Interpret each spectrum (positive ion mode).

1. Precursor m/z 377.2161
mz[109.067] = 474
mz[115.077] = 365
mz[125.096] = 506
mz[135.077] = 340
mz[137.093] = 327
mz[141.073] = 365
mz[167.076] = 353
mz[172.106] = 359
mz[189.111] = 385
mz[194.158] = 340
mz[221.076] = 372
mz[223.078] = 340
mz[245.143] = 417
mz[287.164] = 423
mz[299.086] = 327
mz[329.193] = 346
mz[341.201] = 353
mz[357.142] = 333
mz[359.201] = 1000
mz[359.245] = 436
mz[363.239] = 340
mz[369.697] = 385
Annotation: Small ions: 125.096 C8H13O+. No confident formula. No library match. Retention time: 3.8 min.

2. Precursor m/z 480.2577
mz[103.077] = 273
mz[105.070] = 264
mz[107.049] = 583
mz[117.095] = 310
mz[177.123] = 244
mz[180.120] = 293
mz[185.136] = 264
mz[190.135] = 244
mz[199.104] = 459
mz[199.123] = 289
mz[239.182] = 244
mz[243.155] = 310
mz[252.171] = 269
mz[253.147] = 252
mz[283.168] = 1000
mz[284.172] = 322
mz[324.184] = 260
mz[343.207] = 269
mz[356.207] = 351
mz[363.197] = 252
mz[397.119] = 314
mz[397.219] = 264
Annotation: Small ions: 105.070 C8H9+. No confident formula. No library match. Retention time: 3.8 min.

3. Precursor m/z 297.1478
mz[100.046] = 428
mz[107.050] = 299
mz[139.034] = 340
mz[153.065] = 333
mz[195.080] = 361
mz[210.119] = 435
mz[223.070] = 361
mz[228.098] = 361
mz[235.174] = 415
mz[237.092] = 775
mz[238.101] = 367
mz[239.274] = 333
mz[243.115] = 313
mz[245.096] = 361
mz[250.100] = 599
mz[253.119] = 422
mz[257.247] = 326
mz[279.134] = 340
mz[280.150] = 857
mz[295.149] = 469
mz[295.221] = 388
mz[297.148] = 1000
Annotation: Losses from the precursor: 3 H2O to 243.115. Ion formula C19H21O3+; adduct and structure open. This scan alone may not settle the call. Some main peaks are unassigned, so the spectrum may be mixed. Retention time: 4.0 min.

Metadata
Source: Homo sapiens
Acquired on: maXis
Material: skin swab
Method: C18 reverse phase, ESI positive, maXis
Clinical group: healthy
Extract: ethanol-water (1:1)
Dataset: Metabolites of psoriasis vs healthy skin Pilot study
